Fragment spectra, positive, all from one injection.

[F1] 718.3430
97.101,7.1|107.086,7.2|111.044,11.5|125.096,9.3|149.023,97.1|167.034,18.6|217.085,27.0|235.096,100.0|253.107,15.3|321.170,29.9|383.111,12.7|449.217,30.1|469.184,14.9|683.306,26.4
Neutral losses: H2O + NH3 to 683.306. C37H52NO13+; most likely C37H48O13 as [M+NH4]+. No structure assigned. Estimated probability 0.81. Retention 6.3 min.

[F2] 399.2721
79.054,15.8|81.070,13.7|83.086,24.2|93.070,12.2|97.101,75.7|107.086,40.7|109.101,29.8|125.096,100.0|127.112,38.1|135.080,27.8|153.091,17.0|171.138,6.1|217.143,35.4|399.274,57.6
Best ion formula, uncertain: C22H39O6+. A better scan would help confirm this. Estimated probability 0.77. Retention 6.5 min.

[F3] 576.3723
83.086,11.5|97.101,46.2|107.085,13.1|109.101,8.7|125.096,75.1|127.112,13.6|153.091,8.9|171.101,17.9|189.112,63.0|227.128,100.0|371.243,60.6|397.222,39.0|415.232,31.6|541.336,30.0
Neutral losses: H2O + NH3 to 541.336. Best ion formula, uncertain: C29H54NO10+. Retention 6.3 min.

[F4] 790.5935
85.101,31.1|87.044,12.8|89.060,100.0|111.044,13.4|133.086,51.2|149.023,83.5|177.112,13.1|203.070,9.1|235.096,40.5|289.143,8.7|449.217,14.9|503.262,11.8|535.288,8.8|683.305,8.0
Fragments with one fitting formula: 133.086 C6H13O3+, 111.044 C6H7O2+, 89.060 C4H9O2+, 87.044 C4H7O2+, 85.101 C6H13+. Possible markers: 133.086 (polyethylene glycol unit), 89.060 (polyethylene glycol unit). Retention 6.4 min.

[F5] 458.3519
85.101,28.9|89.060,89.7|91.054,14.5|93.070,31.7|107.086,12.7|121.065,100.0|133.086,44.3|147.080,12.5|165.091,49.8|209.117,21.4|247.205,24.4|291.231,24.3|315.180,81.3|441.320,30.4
Fragments with one fitting formula: 121.065 C8H9O+, 93.070 C7H9+, 91.054 C7H7+, 89.060 C4H9O2+, 85.101 C6H13+. Possible markers: 89.060 (polyethylene glycol unit). Retention 6.4 min.

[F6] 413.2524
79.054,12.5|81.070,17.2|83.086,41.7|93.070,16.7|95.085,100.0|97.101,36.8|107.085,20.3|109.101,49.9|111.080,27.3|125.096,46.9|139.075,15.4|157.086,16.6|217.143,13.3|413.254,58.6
Fragments with one fitting formula: 111.080 C7H11O+, 109.101 C8H13+, 97.101 C7H13+, 95.085 C7H11+, 83.086 C6H11+. Tentative formulas, best first: C22H37O7+ (score 0.77, explains 100%). Retention 6.3 min.

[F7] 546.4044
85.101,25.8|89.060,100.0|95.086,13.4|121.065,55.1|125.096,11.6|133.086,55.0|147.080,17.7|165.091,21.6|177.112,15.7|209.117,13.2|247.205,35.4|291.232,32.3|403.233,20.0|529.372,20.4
Fragments with one fitting formula: 133.086 C6H13O3+, 121.065 C8H9O+, 95.086 C7H11+, 89.060 C4H9O2+, 85.101 C6H13+. Possible markers: 133.086 (polyethylene glycol unit), 89.060 (polyethylene glycol unit). Retention 6.4 min.

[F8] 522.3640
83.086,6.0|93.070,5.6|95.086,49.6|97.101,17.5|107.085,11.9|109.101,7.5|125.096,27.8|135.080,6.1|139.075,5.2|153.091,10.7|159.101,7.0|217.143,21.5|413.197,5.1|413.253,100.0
Best ion formula, uncertain: C26H52NO9+. Estimated probability 0.53. Retention 6.3 min.

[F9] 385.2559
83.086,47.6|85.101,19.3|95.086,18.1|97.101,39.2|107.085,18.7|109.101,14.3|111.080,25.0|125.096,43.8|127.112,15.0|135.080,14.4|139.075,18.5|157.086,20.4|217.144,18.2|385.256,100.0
C19H38NaO6+; most likely C19H38O6 as [M+Na]+. No structure assigned. Another ion of the same compound would help confirm this. Estimated probability 0.72. Retention 6.3 min.

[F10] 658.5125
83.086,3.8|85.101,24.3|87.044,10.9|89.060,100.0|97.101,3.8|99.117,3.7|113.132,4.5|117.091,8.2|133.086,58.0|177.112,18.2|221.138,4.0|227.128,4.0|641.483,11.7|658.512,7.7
Tentatively C13-Alcohol-10-ethoxylate, CCCCCCCCCCCCCOCCOCCOCCOCCOCCOCCOCCOCCOCCOCCO or a related isomer (C33H68O11, [M+NH4]+). Likely class: Organooxygen compounds. Estimated probability 0.52. Retention 6.6 min.
Possible structures for C33H68O11 [M+NH4]+ (probability): C13-Alcohol-10-ethoxylate, CCCCCCCCCCCCCOCCOCCOCCOCCOCCOCCOCCOCCOCCOCCO, p=41% | CC(C)CCCCCCCCCCOCCOCCOCCOCCOCCOCCOCCOCCOCCOCCO, p=5% | other, p=54%

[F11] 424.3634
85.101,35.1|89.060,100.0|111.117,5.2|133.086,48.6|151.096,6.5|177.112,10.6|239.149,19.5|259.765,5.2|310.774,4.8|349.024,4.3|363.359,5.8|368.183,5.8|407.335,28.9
Likely Laureth-5, CCCCCCCCCCCCOCCOCCOCCOCCOCCO or a close isomer (C22H46O6, [M+NH4]+). Likely class: Organooxygen compounds. Estimated probability 0.80. Retention 6.3 min.
Possible structures for C22H46O6 [M+NH4]+ (probability): Laureth-5, CCCCCCCCCCCCOCCOCCOCCOCCOCCO, p=80% | other, p=20%

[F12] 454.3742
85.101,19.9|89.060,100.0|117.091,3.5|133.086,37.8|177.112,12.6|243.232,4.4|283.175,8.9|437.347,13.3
Neutral losses: NH3 to 437.347. Tentatively CCCCCCCCCCCOCCOCCOCCOCCOCCOCCO or a related isomer (C23H48O7, [M+NH4]+). Likely class: Organooxygen compounds. Estimated probability 0.66. Retention 6.2 min.
Possible structures for C23H48O7 [M+NH4]+ (probability): CCCCCCCCCCCOCCOCCOCCOCCOCCOCCO, p=66% | other, p=34%

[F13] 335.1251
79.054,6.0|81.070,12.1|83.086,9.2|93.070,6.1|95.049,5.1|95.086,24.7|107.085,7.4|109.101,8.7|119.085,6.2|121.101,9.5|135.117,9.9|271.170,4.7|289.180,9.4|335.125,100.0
Likely Benzyl butyl phthalate, CCCCOC(=O)c1ccccc1C(=O)OCc1ccccc1 or a close isomer (C19H20O4, [M+Na]+). Likely class: Benzene and substituted derivatives. Another ion of the same compound would help confirm this. Estimated probability 0.87. Retention 6.2 min.

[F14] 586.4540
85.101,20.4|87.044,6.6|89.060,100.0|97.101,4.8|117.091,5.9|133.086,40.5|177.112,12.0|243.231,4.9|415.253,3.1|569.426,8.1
Tentatively CCCCCCCCCCCOCCOCCOCCOCCOCCOCCOCCOCCOCCO or a related isomer (C29H60O10, [M+NH4]+). Likely class: Organooxygen compounds. Estimated probability 0.60. Retention 6.2 min.
Possible structures for C29H60O10 [M+NH4]+ (probability): CCCCCCCCCCCOCCOCCOCCOCCOCCOCCOCCOCCOCCO, p=60% | other, p=40%

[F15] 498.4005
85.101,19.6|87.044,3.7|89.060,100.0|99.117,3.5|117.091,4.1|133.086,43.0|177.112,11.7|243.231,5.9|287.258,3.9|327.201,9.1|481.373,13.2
Neutral losses: NH3 to 481.373. Tentatively CCCCCCCCCCCOCCOCCOCCOCCOCCOCCOCCO or a related isomer (C25H52O8, [M+NH4]+). Likely class: Organooxygen compounds. Estimated probability 0.56. Retention 6.2 min.
Possible structures for C25H52O8 [M+NH4]+ (probability): CCCCCCCCCCCOCCOCCOCCOCCOCCOCCOCCO, p=56% | other, p=44%

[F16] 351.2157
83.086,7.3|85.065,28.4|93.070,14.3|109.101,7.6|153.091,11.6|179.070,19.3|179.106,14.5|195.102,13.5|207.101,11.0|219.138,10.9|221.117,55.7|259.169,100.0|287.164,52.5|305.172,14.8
C20H31O5+; most likely C20H30O5 as [M+H]+. No structure assigned. A better scan would help confirm this. Estimated probability 0.72. Retention 6.3 min.

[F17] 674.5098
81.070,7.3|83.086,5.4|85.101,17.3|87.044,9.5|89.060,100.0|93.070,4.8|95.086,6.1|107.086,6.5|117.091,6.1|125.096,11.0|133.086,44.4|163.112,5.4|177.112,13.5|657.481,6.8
Fragments with one fitting formula: 133.086 C6H13O3+, 89.060 C4H9O2+, 87.044 C4H7O2+, 85.101 C6H13+, 81.070 C6H9+. Possible markers: 133.086 (polyethylene glycol unit), 89.060 (polyethylene glycol unit). Retention 6.2 min.

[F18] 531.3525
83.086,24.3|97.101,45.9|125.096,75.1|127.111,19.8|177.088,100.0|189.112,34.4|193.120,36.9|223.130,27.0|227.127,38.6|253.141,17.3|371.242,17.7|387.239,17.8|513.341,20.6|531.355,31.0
Neutral losses: H2O to 513.341. Ion formula C28H51O9+; adduct and structure open. Likely class: Fatty Acyls. A better scan would help confirm this. Estimated probability 0.97. Retention 6.3 min.

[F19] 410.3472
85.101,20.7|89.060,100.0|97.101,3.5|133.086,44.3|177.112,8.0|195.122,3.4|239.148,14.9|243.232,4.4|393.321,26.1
Neutral losses: NH3 to 393.321. Tentatively 2-[2-[2-[2-(2-undecoxyethoxy)ethoxy]ethoxy]ethoxy]ethanol, CCCCCCCCCCCOCCOCCOCCOCCOCCO or a related isomer (C21H44O6, [M+NH4]+). Likely class: Organooxygen compounds. Estimated probability 0.66. Retention 6.2 min.
Possible structures for C21H44O6 [M+NH4]+ (probability): 2-[2-[2-[2-(2-undecoxyethoxy)ethoxy]ethoxy]ethoxy]ethanol, CCCCCCCCCCCOCCOCCOCCOCCOCCO, p=66% | CC(C)CCCCCCCCOCCOCCOCCOCCOCCO, p=5% | other, p=29%

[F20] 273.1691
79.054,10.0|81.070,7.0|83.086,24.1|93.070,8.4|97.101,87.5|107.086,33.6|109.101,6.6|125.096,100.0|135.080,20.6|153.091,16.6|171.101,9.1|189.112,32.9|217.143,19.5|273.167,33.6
C14H25O5+; most likely C14H24O5 as [M+H]+. No structure assigned. Estimated probability 0.83. Retention 6.5 min.

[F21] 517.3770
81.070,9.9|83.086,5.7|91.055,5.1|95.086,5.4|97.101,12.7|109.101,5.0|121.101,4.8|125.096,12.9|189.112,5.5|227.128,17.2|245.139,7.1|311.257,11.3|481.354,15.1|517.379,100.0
Fragments with one fitting formula: 97.101 C7H13+, 95.086 C7H11+, 91.055 C7H7+, 83.086 C6H11+, 81.070 C6H9+. Possible markers: 91.055 (benzyl or tropylium). Retention 6.2 min.

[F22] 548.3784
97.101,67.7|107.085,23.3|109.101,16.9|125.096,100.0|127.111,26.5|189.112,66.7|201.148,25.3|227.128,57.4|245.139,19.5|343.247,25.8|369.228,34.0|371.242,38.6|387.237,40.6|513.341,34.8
Neutral losses: H2O + NH3 to 513.341. Best ion formula, uncertain: C28H54NO9+. Retention 6.3 min.

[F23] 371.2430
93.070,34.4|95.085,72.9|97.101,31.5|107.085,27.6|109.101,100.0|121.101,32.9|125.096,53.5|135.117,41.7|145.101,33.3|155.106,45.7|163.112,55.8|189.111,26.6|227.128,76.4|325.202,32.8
Neutral losses: C2H6O to 325.202. C20H35O6+; most likely C20H34O6 as [M+H]+. No structure assigned. Estimated probability 0.81. Retention 6.5 min.

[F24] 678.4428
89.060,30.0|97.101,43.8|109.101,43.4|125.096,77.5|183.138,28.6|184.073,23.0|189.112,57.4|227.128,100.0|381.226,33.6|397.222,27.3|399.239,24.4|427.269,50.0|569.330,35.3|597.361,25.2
Fragments with one fitting formula: 109.101 C8H13+, 97.101 C7H13+, 89.060 C4H9O2+. Possible markers: 89.060 (polyethylene glycol unit). Retention 6.3 min.

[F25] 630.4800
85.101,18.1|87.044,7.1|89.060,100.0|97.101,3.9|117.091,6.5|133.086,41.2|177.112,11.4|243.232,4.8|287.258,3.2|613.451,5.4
Tentatively CCCCCCCCCCCOCCOCCOCCOCCOCCOCCOCCOCCOCCOCCO or a related isomer (C31H64O11, [M+NH4]+). Likely class: Organooxygen compounds. Estimated probability 0.58. Retention 6.2 min.
Possible structures for C31H64O11 [M+NH4]+ (probability): CCCCCCCCCCCOCCOCCOCCOCCOCCOCCOCCOCCOCCOCCO, p=58% | other, p=42%

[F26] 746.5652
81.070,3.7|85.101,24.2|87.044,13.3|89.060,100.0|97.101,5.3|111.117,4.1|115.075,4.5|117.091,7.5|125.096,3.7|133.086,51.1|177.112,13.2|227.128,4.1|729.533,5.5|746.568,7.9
Tentatively CCCCCCCCCCCCCOCCOCCOCCOCCOCCOCCOCCOCCOCCOCCOCCOCCO or a related isomer (C37H76O13, [M+NH4]+). Estimated probability 0.50. Retention 6.5 min.
Possible structures for C37H76O13 [M+NH4]+ (probability): CCCCCCCCCCCCCOCCOCCOCCOCCOCCOCCOCCOCCOCCOCCOCCOCCO, p=37% | CC(C)CCCCCCCCCCOCCOCCOCCOCCOCCOCCOCCOCCOCCOCCOCCOCCO, p=4% | other, p=59%

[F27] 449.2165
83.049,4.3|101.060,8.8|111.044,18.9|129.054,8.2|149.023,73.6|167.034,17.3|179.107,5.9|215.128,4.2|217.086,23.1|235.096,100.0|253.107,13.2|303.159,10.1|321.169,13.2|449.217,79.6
Neutral losses: C6H10O4 to 303.159. Best ion formula, uncertain: C24H33O8+. Estimated probability 0.83. Retention 6.2 min.

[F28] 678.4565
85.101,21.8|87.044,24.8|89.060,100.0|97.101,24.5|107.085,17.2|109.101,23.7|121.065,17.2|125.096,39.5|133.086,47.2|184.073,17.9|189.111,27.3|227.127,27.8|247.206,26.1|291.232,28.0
Fragments with one fitting formula: 133.086 C6H13O3+, 109.101 C8H13+, 97.101 C7H13+, 89.060 C4H9O2+, 87.044 C4H7O2+. Possible markers: 133.086 (polyethylene glycol unit), 89.060 (polyethylene glycol unit). Tentative formulas, best first: C38H64NO9+ (score 0.70, explains 96%). Retention 6.3 min.

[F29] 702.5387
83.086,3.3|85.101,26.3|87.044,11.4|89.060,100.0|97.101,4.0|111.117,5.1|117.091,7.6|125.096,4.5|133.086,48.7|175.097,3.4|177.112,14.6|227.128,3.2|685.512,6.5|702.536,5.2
C35H76NO12+; most likely C35H72O12 as [M+NH4]+. No structure assigned. Likely class: Organooxygen compounds. Estimated probability 0.80. Retention 6.5 min.
Possible structures for C35H72O12 [M+NH4]+ (probability): CCCCCCCCCCCCCOCCOCCOCCOCCOCCOCCOCCOCCOCCOCCOCCO, p=47% | CC(C)CCCCCCCCCCOCCOCCOCCOCCOCCOCCOCCOCCOCCOCCOCCO, p=4% | other, p=49%

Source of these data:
Study organism: Homo sapiens
Mass spectrometer: Q Exactive
Extract: ethanol
Material: surface swab
Setting: house
Study: Homechem LCMS data
Repository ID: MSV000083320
